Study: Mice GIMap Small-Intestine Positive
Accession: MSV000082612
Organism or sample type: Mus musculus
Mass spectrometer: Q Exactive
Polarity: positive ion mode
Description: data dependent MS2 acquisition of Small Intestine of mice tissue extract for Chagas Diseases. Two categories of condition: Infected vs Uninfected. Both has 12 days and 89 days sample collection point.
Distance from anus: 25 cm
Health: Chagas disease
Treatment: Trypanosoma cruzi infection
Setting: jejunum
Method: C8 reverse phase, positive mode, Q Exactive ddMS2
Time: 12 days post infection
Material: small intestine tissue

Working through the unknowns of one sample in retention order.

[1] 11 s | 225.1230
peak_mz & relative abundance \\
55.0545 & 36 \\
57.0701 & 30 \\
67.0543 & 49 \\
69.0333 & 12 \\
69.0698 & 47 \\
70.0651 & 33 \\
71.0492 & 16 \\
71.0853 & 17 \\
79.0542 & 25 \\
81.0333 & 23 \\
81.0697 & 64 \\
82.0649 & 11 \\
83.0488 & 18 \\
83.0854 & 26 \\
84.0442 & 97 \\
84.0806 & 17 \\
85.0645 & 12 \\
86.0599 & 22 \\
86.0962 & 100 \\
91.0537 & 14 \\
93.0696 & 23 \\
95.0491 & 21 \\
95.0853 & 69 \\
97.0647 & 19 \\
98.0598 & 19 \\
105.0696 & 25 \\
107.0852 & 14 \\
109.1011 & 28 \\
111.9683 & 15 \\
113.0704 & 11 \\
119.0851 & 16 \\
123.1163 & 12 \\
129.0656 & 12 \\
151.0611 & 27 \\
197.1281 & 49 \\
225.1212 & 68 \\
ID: Formula candidates: C11H17N2O3+ (96% of fragment height). Top candidate: [M+H]+ of C11H16N2O3. Assuming C11H17N2O3+: fragment formulas: 197.1281 C10H17N2O2+, 129.0656 C5H9N2O2+, 123.1163 C9H15+, 119.0851 C9H11+, 113.0704 C5H9N2O+, 109.1011 C8H13+, 107.0852 C8H11+, 105.0696 C8H9+, 98.0598 C5H8NO+, 97.0647 C6H9O+, 95.0853 C7H11+, 95.0491 C6H7O+, 93.0696 C7H9+, 91.0537 C7H7+, 86.0962 C5H12N+, 86.0599 C4H8NO+, 85.0645 C5H9O+, 84.0806 C5H10N+, 84.0442 C4H6NO+, 83.0854 C6H11+, 83.0488 C5H7O+, 82.0649 C5H8N+, 81.0697 C6H9+, 81.0333 C5H5O+, 79.0542 C6H7+, 71.0853 C5H11+, 71.0492 C4H7O+, 70.0651 C4H8N+, 69.0698 C5H9+, 69.0333 C4H5O+, 67.0543 C5H7+, 57.0701 C4H9+, 55.0545 C4H7+. Precursor loses CO to 197.1281.

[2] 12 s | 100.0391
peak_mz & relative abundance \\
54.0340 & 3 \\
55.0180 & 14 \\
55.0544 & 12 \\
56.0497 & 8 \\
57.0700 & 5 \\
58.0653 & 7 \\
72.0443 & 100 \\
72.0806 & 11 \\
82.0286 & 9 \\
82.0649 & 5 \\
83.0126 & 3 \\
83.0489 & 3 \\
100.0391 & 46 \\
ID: [M+H]+ of C4H5NO2; best candidate, uncertain: Succinimide, O=C1CCC(=O)N1.
Annotated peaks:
  100.0391 C4H6NO2+ (precursor)
  82.0286 C4H4NO+ (H2O lost)
  72.0443 C3H6NO+ (CO lost)
  56.0497 C3H6N+ (CO2 lost)
  55.0180 C3H3O+ (CH3NO lost)
Chance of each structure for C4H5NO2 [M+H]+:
  Succinimide, O=C1CCC(=O)N1, p=0.56
  5-iminooxolan-2-one, N=C1CCC(=O)O1, p=0.12
  something else, p=0.32

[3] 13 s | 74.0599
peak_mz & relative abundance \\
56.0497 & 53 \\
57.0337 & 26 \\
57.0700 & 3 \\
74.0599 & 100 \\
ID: [M+H]+ of C3H7NO; best candidate, uncertain: Aminoacetone, CC(=O)CN.
Annotated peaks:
  74.0599 C3H8NO+ (precursor)
  57.0337 C3H5O+ (NH3 lost)
  56.0497 C3H6N+ (H2O lost)
Chance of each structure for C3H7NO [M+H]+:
  Aminoacetone, CC(=O)CN, p=0.52
  something else, p=0.48

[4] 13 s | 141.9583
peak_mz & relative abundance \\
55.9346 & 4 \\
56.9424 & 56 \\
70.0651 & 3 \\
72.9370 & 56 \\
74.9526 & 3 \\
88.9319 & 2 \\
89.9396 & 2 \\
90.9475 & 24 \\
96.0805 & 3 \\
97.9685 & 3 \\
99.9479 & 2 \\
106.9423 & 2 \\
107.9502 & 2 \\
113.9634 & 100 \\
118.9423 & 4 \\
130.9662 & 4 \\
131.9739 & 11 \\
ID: Likely inorganic or metal-containing ion.

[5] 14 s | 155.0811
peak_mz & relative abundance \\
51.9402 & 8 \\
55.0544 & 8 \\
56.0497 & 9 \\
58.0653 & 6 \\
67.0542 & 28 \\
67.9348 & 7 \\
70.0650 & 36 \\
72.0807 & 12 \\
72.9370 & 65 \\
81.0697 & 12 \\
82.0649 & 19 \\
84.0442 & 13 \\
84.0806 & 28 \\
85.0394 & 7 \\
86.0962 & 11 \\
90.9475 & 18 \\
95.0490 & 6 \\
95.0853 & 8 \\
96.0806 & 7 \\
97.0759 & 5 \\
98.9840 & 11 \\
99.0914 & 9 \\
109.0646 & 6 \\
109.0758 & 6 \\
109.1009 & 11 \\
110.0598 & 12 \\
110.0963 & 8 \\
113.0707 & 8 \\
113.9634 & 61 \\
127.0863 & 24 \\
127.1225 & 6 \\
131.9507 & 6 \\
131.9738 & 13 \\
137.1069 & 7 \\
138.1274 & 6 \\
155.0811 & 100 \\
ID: Ion C7H11N2O2+, likely [M+H]+ of C7H10N2O2; structure open.
Annotated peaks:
  155.0811 C7H11N2O2+ (precursor)
  127.0863 C6H11N2O+ (CO lost)
  113.0707 C5H9N2O+ (C2H2O lost)
  110.0598 C6H8NO+ (CH3NO lost)
  109.0758 C6H9N2+ (CH2O2 lost)
  99.0914 C5H11N2+ (C2O2 lost)
  97.0759 C5H9N2+ (C2H2O2 lost)
  96.0806 C6H10N+ (CHNO2 lost)
  95.0490 C6H7O+ (CH4N2O lost)
  85.0394 C3H5N2O+ (C4H6O lost)
  84.0806 C5H10N+ (C2HNO2 lost)
  84.0442 C4H6NO+ (C3H5NO lost)
  82.0649 C5H8N+ (C2H3NO2 lost)
  81.0697 C6H9+ (CH2N2O2 lost)
  72.0807 C4H10N+ (C3HNO2 lost)
  70.0650 C4H8N+ (C3H3NO2 lost)
  67.0542 C5H7+ (C2H4N2O2 lost)
  58.0653 C3H8N+ (C4H3NO2 lost)
  56.0497 C3H6N+ (C4H5NO2 lost)
  55.0544 C4H7+ (C3H4N2O2 lost)
Chance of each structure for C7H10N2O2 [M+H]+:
  Cyclo-prolylglycine, O=C1NCC(=O)N2CCCC12, p=0.11
  THAZ, O=c1[nH]oc2c1CCNCC2, p=0.04
  something else, p=0.85

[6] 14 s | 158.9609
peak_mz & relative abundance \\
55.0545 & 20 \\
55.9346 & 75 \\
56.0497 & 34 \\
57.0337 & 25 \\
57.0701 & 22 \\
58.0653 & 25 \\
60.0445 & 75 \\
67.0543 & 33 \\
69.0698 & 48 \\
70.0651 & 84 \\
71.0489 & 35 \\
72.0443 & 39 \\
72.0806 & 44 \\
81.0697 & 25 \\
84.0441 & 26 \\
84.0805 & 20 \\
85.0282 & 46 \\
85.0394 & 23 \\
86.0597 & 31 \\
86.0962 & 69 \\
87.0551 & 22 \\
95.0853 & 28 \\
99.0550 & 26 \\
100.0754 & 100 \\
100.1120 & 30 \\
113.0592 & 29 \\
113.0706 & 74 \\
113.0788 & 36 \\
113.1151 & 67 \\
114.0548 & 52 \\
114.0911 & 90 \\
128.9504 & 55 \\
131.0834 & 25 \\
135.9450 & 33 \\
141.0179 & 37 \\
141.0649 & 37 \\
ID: Reads as iron adduct ion (FeC3H5NO3+). This scan alone may not settle the call.

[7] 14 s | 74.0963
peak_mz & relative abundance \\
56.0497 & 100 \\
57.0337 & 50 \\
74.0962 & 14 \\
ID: Best ion formula, uncertain: C4H12N+.

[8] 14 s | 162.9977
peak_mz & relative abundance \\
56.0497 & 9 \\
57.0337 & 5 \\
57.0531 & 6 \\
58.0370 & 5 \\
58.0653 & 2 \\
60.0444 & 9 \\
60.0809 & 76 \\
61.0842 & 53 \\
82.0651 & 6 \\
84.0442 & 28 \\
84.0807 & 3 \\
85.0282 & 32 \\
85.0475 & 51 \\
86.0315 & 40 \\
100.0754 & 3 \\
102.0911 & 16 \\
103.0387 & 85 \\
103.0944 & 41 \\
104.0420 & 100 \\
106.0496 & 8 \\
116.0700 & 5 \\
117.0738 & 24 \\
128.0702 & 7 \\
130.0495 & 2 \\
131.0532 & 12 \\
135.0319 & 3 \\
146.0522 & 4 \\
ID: Unknown.

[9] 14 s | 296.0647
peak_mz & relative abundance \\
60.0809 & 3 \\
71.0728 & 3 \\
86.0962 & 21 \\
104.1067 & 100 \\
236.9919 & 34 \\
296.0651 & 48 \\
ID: [M+K]+ of C8H20NO6P, probably Glycero-3-phosphocholine, C[N+](C)(C)CCOP(=O)([O-])OCC(O)CO.
Annotated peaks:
  296.0651 C8H20KNO6P+ (precursor)
  236.9919 C5H11KO6P+ from *CCOP(=O)([O-])OCC(O)CO
  104.1067 C5H14NO+ choline
  86.0962 C5H12N+
Chance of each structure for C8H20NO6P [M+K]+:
  Glycero-3-phosphocholine, C[N+](C)(C)CCOP(=O)([O-])OCC(O)CO, p=0.87
  something else, p=0.13

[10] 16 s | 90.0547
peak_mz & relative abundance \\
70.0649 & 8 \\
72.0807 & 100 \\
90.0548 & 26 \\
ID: Composition C3H8NO2+; not identified further. Some main peaks are unassigned, so the spectrum may be mixed.

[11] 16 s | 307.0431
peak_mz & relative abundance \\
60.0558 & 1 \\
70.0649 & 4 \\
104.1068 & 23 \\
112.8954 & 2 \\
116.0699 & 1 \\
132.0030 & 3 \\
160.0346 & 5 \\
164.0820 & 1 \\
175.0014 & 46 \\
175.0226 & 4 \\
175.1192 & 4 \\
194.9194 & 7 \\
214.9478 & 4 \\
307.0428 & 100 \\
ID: Precursor loses C5H8O4 to 175.0014. Low-mass fragments fit 104.1068 C5H14NO+, 70.0649 C4H8N+.

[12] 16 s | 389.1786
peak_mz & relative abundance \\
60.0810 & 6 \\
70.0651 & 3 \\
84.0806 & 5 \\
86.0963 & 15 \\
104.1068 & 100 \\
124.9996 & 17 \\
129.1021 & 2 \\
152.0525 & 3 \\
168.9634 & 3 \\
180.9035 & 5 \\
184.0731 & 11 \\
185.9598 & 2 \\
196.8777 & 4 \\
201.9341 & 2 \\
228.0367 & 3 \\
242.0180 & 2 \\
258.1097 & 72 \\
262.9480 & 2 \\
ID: Low-mass fragments fit 104.1068 C5H14NO+, 86.0963 C5H12N+, 60.0810 C3H10N+.

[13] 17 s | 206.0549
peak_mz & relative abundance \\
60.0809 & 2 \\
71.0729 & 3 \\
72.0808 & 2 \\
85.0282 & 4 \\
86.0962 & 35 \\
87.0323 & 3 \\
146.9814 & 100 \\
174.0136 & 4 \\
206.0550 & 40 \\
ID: [M+Na]+ of C5H14NO4P, probably Phosphocholine, C[N+](C)(C)CCOP(=O)([O-])O.
Annotated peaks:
  206.0550 C5H14NNaO4P+ (precursor)
  146.9814 C2H5NaO4P+ (C3H9N lost)
  86.0962 C5H12N+ (H2NaO4P lost)
Chance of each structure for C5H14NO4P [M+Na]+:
  Phosphocholine, C[N+](C)(C)CCOP(=O)([O-])O, p=0.90
  something else, p=0.10

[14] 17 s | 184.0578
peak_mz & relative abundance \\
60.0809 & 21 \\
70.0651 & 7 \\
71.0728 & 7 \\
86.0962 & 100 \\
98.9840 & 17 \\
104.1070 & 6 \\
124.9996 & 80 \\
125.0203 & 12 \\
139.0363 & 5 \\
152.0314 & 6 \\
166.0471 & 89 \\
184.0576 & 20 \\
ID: Best ion formula, uncertain: C6H11NNaO4+.

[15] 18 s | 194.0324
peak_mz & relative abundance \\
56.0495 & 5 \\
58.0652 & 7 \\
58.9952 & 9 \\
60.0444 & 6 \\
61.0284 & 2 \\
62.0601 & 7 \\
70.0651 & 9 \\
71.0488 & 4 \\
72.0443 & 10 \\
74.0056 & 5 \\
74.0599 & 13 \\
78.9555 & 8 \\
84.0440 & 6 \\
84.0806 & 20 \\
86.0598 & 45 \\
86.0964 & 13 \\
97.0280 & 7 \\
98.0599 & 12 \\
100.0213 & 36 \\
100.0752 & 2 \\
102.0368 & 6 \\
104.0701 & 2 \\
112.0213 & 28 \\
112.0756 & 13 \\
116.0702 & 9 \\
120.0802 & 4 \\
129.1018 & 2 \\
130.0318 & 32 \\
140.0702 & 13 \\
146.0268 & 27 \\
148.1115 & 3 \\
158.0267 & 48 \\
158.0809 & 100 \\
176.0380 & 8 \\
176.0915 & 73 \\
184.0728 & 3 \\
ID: Low-mass fragments fit 86.0598 C4H8NO+, 84.0440 C4H6NO+, 74.0599 C3H8NO+, 72.0443 C3H6NO+, 62.0601 C2H8NO+, 60.0444 C2H6NO+, 58.0652 C3H8N+.

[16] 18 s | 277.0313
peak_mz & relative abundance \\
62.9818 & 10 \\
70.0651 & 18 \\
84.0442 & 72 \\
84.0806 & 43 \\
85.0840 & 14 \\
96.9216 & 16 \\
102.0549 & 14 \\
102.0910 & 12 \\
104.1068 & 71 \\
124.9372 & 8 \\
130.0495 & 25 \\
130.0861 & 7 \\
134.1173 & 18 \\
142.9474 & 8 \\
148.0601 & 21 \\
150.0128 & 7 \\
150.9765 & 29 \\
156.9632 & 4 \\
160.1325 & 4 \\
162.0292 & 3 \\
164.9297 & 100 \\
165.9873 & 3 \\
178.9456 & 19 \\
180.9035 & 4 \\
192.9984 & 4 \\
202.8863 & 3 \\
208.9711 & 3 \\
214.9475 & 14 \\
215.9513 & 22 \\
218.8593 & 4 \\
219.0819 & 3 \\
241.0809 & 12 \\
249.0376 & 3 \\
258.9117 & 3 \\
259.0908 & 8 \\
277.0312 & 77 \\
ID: Likely inorganic or metal-containing ion. This scan alone may not settle the call.
